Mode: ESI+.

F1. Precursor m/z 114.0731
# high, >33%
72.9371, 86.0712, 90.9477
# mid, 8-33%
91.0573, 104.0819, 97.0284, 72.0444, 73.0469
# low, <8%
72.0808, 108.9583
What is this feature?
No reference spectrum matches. No formula scored well. Observed at 5.2 min.

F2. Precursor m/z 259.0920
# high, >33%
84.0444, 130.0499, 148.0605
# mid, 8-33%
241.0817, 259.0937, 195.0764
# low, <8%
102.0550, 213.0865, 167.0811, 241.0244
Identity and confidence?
[M+H-H2O]+ of C10H16N2O7; a weak lead is Glu-glu, NC(CCC(=O)O)C(=O)NC(CCC(=O)O)C(=O)O or something close to it. Likely class: Carboxylic acids and derivatives. Observed at 5.3 min.
Chance of each structure: Glu-glu, NC(CCC(=O)O)C(=O)NC(CCC(=O)O)C(=O)O as [M+H-H2O]+ 54%; PyroGlu-Glu, O=C(O)CCC(NC(=O)C1CCC(=O)N1)C(=O)O as [M+H]+ 17%; .gamma.-Glutamyl-L-glutamic Acid, NC(CCC(=O)NC(CCC(=O)O)C(=O)O)C(=O)O as [M+H-H2O]+ 8%; something else 21%

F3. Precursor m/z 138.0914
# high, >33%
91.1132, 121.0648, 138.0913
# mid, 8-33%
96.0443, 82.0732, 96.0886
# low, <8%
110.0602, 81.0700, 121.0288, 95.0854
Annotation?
The ion is C8H12NO+. Observed at 5.3 min.

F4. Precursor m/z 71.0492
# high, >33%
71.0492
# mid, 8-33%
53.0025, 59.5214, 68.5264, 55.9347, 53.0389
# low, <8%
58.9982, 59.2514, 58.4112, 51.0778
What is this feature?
Tentative composition C4H7O+. A better scan would help confirm this. Observed at 5.3 min.

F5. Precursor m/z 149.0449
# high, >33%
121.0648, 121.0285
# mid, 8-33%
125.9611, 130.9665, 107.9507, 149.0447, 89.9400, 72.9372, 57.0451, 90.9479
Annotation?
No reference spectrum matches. No formula scored well. Fragments with one fitting formula: 57.0451 C2H5N2+. Observed at 5.4 min.

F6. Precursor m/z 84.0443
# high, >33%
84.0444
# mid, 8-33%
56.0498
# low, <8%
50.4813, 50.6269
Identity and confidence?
C4H6NO+; most likely C4H5NO as [M+H]+. No structure assigned. A better scan would help confirm this. Observed at 5.4 min.

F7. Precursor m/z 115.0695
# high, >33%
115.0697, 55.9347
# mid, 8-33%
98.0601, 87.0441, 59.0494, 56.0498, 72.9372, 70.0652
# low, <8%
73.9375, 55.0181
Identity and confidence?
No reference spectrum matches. No formula scored well. Observed at 5.4 min.

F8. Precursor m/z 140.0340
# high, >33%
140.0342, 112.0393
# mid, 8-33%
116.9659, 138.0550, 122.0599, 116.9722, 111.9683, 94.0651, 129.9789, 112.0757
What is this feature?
C6H6NO3+; most likely C6H5NO3 as [M+H]+. No structure assigned. Observed at 5.4 min.

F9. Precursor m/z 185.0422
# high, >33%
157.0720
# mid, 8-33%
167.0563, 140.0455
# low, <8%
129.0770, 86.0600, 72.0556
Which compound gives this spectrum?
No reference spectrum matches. No formula scored well. Fragments with one fitting formula: 140.0455 C5H6N3O2+. Observed at 5.4 min.

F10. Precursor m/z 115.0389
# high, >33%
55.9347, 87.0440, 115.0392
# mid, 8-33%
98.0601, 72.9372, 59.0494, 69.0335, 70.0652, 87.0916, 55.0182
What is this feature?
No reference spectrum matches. No formula scored well. Neutral losses: CO to 87.0440, CH2O2 to 69.0335, C2H4O2 to 55.0182. Fragments with one fitting formula: 87.0440 C4H7O2+, 69.0335 C4H5O+, 59.0494 C3H7O+. Observed at 5.4 min.

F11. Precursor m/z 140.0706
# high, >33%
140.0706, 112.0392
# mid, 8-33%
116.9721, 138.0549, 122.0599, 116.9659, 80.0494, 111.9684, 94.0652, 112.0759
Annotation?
The ion is C7H10NO2+. Observed at 5.4 min.

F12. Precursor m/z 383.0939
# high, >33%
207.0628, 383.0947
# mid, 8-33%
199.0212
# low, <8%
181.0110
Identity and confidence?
Tentative composition C15H20NaO10+. Observed at 5.5 min.

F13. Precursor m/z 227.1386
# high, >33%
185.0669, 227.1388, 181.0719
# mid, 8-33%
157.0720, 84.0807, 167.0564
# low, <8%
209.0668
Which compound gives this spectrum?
Tentative composition C11H19N2O3+. Observed at 5.5 min.

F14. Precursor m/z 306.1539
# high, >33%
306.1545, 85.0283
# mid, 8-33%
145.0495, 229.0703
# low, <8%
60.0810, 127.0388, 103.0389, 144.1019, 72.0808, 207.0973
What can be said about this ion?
Probably CAR 6:1;O3, C13H23NO7, as [M+H]+. Observed at 5.5 min.

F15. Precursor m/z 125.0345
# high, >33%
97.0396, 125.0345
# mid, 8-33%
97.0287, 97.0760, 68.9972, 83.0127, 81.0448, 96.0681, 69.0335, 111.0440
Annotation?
[M+H]+ of C5H4N2O2; best candidate, uncertain: Pyrazinoic acid, O=C(O)c1cnccn1. Likely class: Diazines. Observed at 5.5 min.
Chance of each structure for C5H4N2O2 [M+H]+: Pyrazinoic acid, O=C(O)c1cnccn1 69%; 7-hydroxy-1,4-diazepin-5-one, O=c1cc(O)nccn1 7%; 1,6-dihydrofuro[3,4-d]imidazol-4-one, O=C1OCc2[nH]cnc21 4%; something else 20%

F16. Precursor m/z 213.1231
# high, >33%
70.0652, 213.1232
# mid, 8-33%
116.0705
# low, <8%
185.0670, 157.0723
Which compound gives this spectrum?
[M+H]+ of C10H16N2O3; a weak lead is Pro-Pro, O=C(O)C1CCCN1C(=O)C1CCCN1 or something close to it. Likely class: Carboxylic acids and derivatives. Observed at 5.5 min.
Chance of each structure for C10H16N2O3 [M+H]+: Pro-Pro, O=C(O)C1CCCN1C(=O)C1CCCN1 61%; something else 39%

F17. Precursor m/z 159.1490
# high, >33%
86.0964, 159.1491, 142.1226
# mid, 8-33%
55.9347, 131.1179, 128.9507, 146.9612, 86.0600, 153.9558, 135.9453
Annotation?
[M+H]+ of C8H18N2O, probably C3:0 Cadaverine, CCC(=O)NCCCCCN. Observed at 5.5 min.
Chance of each structure for C8H18N2O [M+H]+: C3:0 Cadaverine, CCC(=O)NCCCCCN 82%; something else 18%

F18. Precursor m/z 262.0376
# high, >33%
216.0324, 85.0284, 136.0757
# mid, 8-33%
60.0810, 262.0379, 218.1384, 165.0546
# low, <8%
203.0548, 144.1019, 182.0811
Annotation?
[M+H]+ of C9H11NO6S, probably tyrosine O-sulfate, NC(Cc1ccc(OS(=O)(=O)O)cc1)C(=O)O. Likely class: Carboxylic acids and derivatives. Observed at 5.5 min.
Chance of each structure for C9H11NO6S [M+H]+: tyrosine O-sulfate, NC(Cc1ccc(OS(=O)(=O)O)cc1)C(=O)O 74%; N-sulfotyrosine, O=C(O)C(Cc1ccc(O)cc1)NS(=O)(=O)O 4%; something else 22%

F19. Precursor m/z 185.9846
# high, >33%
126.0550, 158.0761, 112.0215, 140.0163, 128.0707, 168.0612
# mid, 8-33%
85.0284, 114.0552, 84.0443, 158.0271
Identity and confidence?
Likely iron adduct ion: FeC5H8NO3+. A better scan would help confirm this. Observed at 5.5 min.

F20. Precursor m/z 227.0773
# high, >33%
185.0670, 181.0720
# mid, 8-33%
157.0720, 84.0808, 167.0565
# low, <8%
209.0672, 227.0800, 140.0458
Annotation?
[M+H]+ of C8H10N4O4, probably 5-Acetylamino-6-formylamino-3-methyluracil, CC(=O)Nc1c(NC=O)[nH]c(=O)n(C)c1=O. Likely class: Organonitrogen compounds. Observed at 5.6 min.
Chance of each structure for C8H10N4O4 [M+H]+: 5-Acetylamino-6-formylamino-3-methyluracil, CC(=O)Nc1c(NC=O)[nH]c(=O)n(C)c1=O 79%; something else 21%

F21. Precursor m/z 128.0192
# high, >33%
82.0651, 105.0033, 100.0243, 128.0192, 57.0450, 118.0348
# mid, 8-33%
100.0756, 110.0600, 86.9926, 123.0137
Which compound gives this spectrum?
Likely magnesium adduct ion: MgC3H6NO3+. Observed at 5.6 min.

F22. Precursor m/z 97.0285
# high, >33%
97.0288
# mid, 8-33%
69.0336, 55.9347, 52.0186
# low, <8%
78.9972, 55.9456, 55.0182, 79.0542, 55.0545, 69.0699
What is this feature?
Tentative composition C5H5O2+. May be an in-source fragment. Observed at 5.6 min.

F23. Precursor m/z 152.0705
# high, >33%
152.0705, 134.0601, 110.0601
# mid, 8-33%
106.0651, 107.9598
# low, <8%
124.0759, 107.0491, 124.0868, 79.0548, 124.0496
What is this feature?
[M+H]+ of C8H9NO2; probably Acetaminophen, CC(=O)Nc1ccc(O)cc1 or a near isomer. Observed at 5.6 min.
Chance of each structure for C8H9NO2 [M+H]+: Acetaminophen, CC(=O)Nc1ccc(O)cc1 37%; something else 63%

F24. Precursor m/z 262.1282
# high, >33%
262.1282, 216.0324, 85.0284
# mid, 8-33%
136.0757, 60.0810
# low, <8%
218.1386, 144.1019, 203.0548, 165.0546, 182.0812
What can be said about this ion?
The ion is C11H20NO6+. Likely class: Fatty Acyls. Observed at 5.6 min.

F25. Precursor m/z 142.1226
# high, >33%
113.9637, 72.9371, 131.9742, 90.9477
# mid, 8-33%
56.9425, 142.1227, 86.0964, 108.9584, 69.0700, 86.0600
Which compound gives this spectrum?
Reads as inorganic or metal-containing ion. Observed at 5.6 min.

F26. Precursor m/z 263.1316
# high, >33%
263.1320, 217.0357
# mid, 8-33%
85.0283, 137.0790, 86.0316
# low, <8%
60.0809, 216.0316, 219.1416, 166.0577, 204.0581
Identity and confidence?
Tentative composition C11H20NO6+. The selected precursor is its M+1 isotope peak. Observed at 5.6 min.

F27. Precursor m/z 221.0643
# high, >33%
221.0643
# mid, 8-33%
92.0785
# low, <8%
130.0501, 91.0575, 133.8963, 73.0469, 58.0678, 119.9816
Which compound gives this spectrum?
The ion is C7H10N4NaO3+. Another ion of the same compound would help confirm this. Observed at 5.6 min.

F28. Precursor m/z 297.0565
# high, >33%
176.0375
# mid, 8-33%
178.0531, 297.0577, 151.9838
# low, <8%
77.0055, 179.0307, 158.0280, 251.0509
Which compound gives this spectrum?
C9H17N2O5S2+; most likely C9H16N2O5S2 as [M+H]+. No structure assigned. Likely class: Carboxylic acids and derivatives. Observed at 5.7 min.
Chance of each structure for C9H16N2O5S2 [M+H]+: CCC(=O)NC(CSSCC(N)C(=O)O)C(=O)O (in silico) 11%; CC(=O)COC(=O)C(N)CSSCC(N)C(=O)O 9%; something else 80%

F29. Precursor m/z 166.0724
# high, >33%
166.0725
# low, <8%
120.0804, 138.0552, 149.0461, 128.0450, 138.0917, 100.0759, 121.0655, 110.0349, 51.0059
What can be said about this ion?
Tentative composition C6H8N5O+. Observed at 5.7 min.

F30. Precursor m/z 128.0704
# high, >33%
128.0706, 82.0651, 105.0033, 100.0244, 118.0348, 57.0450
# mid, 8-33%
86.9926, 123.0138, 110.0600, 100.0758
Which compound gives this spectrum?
Tentative composition C6H10NO2+. Observed at 5.7 min.

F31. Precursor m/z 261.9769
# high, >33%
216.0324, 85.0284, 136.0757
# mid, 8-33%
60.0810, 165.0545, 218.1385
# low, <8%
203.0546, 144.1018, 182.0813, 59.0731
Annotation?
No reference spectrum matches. No formula scored well. Fragments with one fitting formula: 60.0810 C3H10N+. Observed at 5.7 min.

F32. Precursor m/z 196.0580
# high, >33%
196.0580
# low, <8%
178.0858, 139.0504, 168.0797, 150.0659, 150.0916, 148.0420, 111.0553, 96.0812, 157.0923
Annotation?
The ion is C7H11NNaO4+. Another ion of the same compound would help confirm this. Observed at 5.7 min.

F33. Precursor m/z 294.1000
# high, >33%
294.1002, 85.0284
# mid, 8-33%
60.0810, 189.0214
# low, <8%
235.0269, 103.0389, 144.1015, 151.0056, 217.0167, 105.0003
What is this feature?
C11H20NO6S+; most likely C11H19NO6S as [M+H]+. No structure assigned. Likely class: Fatty Acyls. Observed at 5.8 min.
Chance of each structure for C11H19NO6S [M+H]+: C[N+](C)(C)CC(CC(=O)[O-])OC(=O)CSCC(=O)O (in silico) 20%; something else 80%

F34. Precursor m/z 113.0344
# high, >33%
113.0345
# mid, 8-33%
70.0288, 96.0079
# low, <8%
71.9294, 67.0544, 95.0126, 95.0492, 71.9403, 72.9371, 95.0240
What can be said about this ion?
[M+H]+ of C4H4N2O2, probably Uracil, O=c1cc[nH]c(=O)[nH]1. Observed at 5.8 min.
Chance of each structure for C4H4N2O2 [M+H]+: Uracil, O=c1cc[nH]c(=O)[nH]1 77%; something else 23%

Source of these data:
Species: Homo sapiens
This injection: method: LC-MS/MS positive, data-dependent MS2 setting IE1; material: urine; treatment: smokers
Project: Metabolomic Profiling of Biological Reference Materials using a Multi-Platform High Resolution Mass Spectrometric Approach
Keywords: Metabolomics, Biofluid
Accession: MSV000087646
